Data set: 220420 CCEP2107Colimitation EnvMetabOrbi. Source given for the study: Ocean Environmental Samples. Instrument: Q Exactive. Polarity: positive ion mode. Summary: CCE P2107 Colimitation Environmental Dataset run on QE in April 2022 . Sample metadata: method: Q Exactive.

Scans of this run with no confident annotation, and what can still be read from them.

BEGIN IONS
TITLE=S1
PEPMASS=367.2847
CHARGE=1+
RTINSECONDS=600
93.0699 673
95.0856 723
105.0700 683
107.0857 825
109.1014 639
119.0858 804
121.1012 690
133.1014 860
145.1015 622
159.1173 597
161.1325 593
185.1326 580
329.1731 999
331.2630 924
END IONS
C22H39O4+; most likely C22H38O4 as [M+H]+. No structure assigned.
Peaks: 93.0699 C7H9+; 95.0856 C7H11+; 105.0700 C8H9+; 107.0857 C8H11+; 109.1014 C8H13+; 119.0858 C9H11+; 121.1012 C9H13+; 159.1173 C12H15+; 161.1325 C12H17+; 185.1326 C14H17+; 331.2630 C22H35O2+ (2 H2O lost)

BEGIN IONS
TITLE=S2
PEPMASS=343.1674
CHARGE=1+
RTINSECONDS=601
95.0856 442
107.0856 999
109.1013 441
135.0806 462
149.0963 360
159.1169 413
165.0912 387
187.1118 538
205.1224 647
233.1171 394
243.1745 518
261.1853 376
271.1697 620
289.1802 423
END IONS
Tentative composition C18H28ClO4+. May be an in-source fragment.
Peaks: 95.0856 C7H11+; 107.0856 C8H11+; 109.1013 C8H13+; 149.0963 C10H13O+; 159.1169 C12H15+; 165.0912 C10H13O2+; 187.1118 C13H15O+; 205.1224 C13H17O2+; 243.1745 C17H23O+ (CH5ClO3 lost); 261.1853 C17H25O2+ (CH3ClO2 lost); 271.1697 C18H23O2+ (H5ClO2 lost); 289.1802 C18H25O3+ (H3ClO lost)

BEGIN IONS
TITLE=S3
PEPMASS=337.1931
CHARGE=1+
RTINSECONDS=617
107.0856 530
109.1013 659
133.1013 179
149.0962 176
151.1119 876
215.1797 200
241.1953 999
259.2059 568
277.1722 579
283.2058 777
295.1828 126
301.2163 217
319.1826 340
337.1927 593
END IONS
Mass differences fit H2O to 319.1826, HCl to 301.2163, C2H2O to 295.1828, C2H4O2 to 277.1722. Candidate ion formulas, none certain: C20H30ClO2+ 0.55. Under C20H30ClO2+: assigned ions: 319.1826 C20H28ClO+, 301.2163 C20H29O2+, 295.1828 C18H28ClO+, 283.2058 C20H27O+, 277.1722 C18H26Cl+, 259.2059 C18H27O+, 241.1953 C18H25+, 215.1797 C16H23+, 151.1119 C10H15O+, 149.0962 C10H13O+, 109.1013 C8H13+, 107.0856 C8H11+. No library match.

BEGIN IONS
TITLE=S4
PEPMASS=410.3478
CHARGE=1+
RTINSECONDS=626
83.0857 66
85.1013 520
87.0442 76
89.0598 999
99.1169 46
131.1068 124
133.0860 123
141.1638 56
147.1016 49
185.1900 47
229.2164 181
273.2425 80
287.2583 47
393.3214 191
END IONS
Tentatively 2-[2-[2-[2-(2-undecoxyethoxy)ethoxy]ethoxy]ethoxy]ethanol, CCCCCCCCCCCOCCOCCOCCOCCOCCO or a related isomer (C21H44O6, [M+NH4]+).
Peaks: 83.0857 C6H11+; 85.1013 C6H13+; 87.0442 C4H7O2+; 99.1169 C7H15+; 131.1068 C7H15O2+; 141.1638 C10H21+; 147.1016 C7H15O3+; 185.1900 C12H25O+; 393.3214 C21H45O6+ (NH3 lost)

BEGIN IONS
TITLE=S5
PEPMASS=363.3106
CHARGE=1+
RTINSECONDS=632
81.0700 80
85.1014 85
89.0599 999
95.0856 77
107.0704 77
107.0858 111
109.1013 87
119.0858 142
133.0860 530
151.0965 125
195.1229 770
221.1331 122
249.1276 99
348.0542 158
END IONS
Tentatively 3,6,9,12-Tetraoxatetracosan-1-ol, CCCCCCCCCCCCOCCOCCOCCOCCO or a related isomer (C20H42O5, [M+H]+).
Chance of each structure for C20H42O5 [M+H]+: 3,6,9,12-Tetraoxatetracosan-1-ol, CCCCCCCCCCCCOCCOCCOCCOCCO (0.29); 2-[2-[2-[2-(3-methylundecoxy)ethoxy]ethoxy]ethoxy]ethanol, CCCCCCCCC(C)CCOCCOCCOCCOCCO (0.03); not listed (0.68)
Peaks: 81.0700 C6H9+; 85.1014 C6H13+; 95.0856 C7H11+; 107.0704 C4H11O3+; 107.0858 C8H11+; 109.1013 C8H13+; 119.0858 C9H11+; 151.0965 C6H15O4+; 195.1229 C8H19O5+

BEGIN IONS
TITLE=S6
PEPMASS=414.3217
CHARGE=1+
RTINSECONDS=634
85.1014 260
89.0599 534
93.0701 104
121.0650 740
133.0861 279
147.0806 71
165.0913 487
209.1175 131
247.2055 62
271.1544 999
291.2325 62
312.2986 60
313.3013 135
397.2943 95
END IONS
C23H44NO5+; most likely C23H40O5 as [M+NH4]+. No structure assigned.
Chance of each structure for C23H40O5 [M+NH4]+: CCCCCCC(C)(C)c1ccc(OCCOCCOCCOCCO)cc1 (0.30); not listed (0.70)
Peaks: 85.1014 C6H13+; 93.0701 C7H9+; 121.0650 C8H9O+; 147.0806 C10H11O+; 165.0913 C10H13O2+; 209.1175 C12H17O3+; 271.1544 C14H23O5+; 397.2943 C23H41O5+ (NH3 lost)

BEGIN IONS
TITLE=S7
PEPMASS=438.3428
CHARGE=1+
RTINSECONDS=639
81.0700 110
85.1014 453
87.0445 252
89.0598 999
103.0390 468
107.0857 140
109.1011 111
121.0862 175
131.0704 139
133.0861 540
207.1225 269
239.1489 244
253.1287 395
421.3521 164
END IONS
C22H48NO7+; most likely C22H44O7 as [M+NH4]+. No structure assigned.
Chance of each structure for C22H44O7 [M+NH4]+: 3,6,9,12,15-Pentaoxaheptacosanoicacid, CCCCCCCCCCCCOCCOCCOCCOCCOCC(=O)O (0.30); CCCCCCCCCCCCOC(=O)COCCOCCOCCOCCO (in silico) (0.03); not listed (0.67)
Peaks: 81.0700 C6H9+; 85.1014 C6H13+; 87.0445 C4H7O2+; 89.0598 C4H9O2+; 103.0390 C4H7O3+; 107.0857 C8H11+; 109.1011 C8H13+; 121.0862 C5H13O3+; 131.0704 C6H11O3+; 207.1225 C9H19O5+; 239.1489 C10H23O6+; 253.1287 C10H21O7+

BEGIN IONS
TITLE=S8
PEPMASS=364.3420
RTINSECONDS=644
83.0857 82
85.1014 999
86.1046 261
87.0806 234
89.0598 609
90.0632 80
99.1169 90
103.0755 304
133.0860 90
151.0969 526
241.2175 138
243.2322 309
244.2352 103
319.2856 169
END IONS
C20H46NO4+; most likely C20H42O4 as [M+NH4]+. No structure assigned.
Chance of each structure for C20H42O4 [M+NH4]+: 2-[2-(2-tetradecoxyethoxy)ethoxy]ethanol, CCCCCCCCCCCCCCOCCOCCOCCO (0.11); not listed (0.89)
Peaks: 83.0857 C6H11+; 85.1014 C6H13+; 87.0806 C5H11O+; 99.1169 C7H15+; 103.0755 C5H11O2+; 151.0969 C6H15O4+; 319.2856 C18H39O4+ (C2H7N lost)

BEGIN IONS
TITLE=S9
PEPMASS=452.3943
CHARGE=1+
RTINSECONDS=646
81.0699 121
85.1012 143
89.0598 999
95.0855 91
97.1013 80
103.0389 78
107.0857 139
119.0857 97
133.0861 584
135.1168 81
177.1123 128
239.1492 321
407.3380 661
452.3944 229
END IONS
Tentatively CCCCCCCCCCCCCCOCCOCCOCCOCCOCCO or a related isomer (C24H50O6, [M+NH4]+).
Chance of each structure for C24H50O6 [M+NH4]+: CCCCCCCCCCCCCCOCCOCCOCCOCCOCCO (0.67); not listed (0.33)
Peaks: 81.0699 C6H9+; 85.1012 C6H13+; 95.0855 C7H11+; 97.1013 C7H13+; 103.0389 C4H7O3+; 107.0857 C8H11+; 119.0857 C9H11+; 135.1168 C10H15+; 239.1492 C10H23O6+; 407.3380 C22H47O6+ (C2H7N lost); 452.3944 C24H54NO6+ (precursor)

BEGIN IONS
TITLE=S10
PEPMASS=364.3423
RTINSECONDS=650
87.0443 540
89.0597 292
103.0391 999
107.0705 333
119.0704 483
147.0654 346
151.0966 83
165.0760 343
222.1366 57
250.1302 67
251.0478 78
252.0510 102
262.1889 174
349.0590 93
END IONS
C20H46NO4+; most likely C20H42O4 as [M+NH4]+. No structure assigned. A better scan would help confirm this.
Peaks: 87.0443 C4H7O2+; 103.0391 C4H7O3+; 107.0705 C4H11O3+; 119.0704 C5H11O3+; 151.0966 C6H15O4+

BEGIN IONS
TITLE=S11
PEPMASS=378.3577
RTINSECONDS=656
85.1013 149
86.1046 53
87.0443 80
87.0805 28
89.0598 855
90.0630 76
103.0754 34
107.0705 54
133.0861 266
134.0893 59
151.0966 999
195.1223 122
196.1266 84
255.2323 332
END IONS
Tentatively 2-[2-(2-pentadecoxyethoxy)ethoxy]ethanol, CCCCCCCCCCCCCCCOCCOCCOCCO or a related isomer (C21H44O4, [M+NH4]+). Class: Organooxygen compounds.
Chance of each structure for C21H44O4 [M+NH4]+: 2-[2-(2-pentadecoxyethoxy)ethoxy]ethanol, CCCCCCCCCCCCCCCOCCOCCOCCO (0.51); not listed (0.49)
Peaks: 85.1013 C6H13+; 87.0443 C4H7O2+; 107.0705 C4H11O3+; 151.0966 C6H15O4+

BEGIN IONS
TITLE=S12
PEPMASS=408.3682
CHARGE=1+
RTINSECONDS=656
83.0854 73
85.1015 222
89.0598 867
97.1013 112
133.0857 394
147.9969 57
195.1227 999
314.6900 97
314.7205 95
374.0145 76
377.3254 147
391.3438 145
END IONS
Tentatively 2-[2-[2-(2-tetradecoxyethoxy)ethoxy]ethoxy]ethanol, CCCCCCCCCCCCCCOCCOCCOCCOCCO or a related isomer (C22H46O5, [M+NH4]+).
Chance of each structure for C22H46O5 [M+NH4]+: 2-[2-[2-(2-tetradecoxyethoxy)ethoxy]ethoxy]ethanol, CCCCCCCCCCCCCCOCCOCCOCCOCCO (0.53); not listed (0.47)
Peaks: 83.0854 C6H11+; 85.1015 C6H13+; 97.1013 C7H13+; 195.1227 C8H19O5+

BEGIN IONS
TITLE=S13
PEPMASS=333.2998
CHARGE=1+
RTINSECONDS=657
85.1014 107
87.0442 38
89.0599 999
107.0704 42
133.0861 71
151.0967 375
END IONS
Tentatively 2-[2-(2-tridecoxyethoxy)ethoxy]ethanol, CCCCCCCCCCCCCOCCOCCOCCO or a related isomer (C19H40O4, [M+H]+).
Chance of each structure for C19H40O4 [M+H]+: 2-[2-(2-tridecoxyethoxy)ethoxy]ethanol, CCCCCCCCCCCCCOCCOCCOCCO (0.61); 2-[2-[2-(11-methyldodecoxy)ethoxy]ethoxy]ethanol, CC(C)CCCCCCCCCCOCCOCCOCCO (0.04); not listed (0.35)
Peaks: 85.1014 C6H13+; 107.0704 C4H11O3+; 151.0967 C6H15O4+

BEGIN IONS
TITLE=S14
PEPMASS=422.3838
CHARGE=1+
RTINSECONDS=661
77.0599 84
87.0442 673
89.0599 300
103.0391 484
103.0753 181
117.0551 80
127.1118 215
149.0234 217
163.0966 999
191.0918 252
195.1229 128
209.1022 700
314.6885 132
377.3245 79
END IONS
C23H52NO5+; most likely C23H48O5 as [M+NH4]+. No structure assigned. A better scan would help confirm this.
Chance of each structure for C23H48O5 [M+NH4]+: 2-[2-[2-(2-pentadecoxyethoxy)ethoxy]ethoxy]ethanol, CCCCCCCCCCCCCCCOCCOCCOCCOCCO (0.39); not listed (0.61)
Peaks: 77.0599 C3H9O2+; 87.0442 C4H7O2+; 103.0391 C4H7O3+; 103.0753 C5H11O2+; 117.0551 C5H9O3+; 127.1118 C8H15O+; 163.0966 C7H15O4+; 195.1229 C8H19O5+

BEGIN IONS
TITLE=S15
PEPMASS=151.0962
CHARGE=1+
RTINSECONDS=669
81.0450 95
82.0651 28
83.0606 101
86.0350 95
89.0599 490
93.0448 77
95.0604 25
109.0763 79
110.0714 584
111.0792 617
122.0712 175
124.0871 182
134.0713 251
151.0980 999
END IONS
Small ions: 134.0713 C7H8N3+, 124.0871 C6H10N3+, 122.0712 C6H8N3+, 110.0714 C5H8N3+, 109.0763 C6H9N2+, 93.0448 C5H5N2+, 89.0599 C4H9O2+, 83.0606 C4H7N2+, 81.0450 C4H5N2+. Formula: undetermined. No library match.
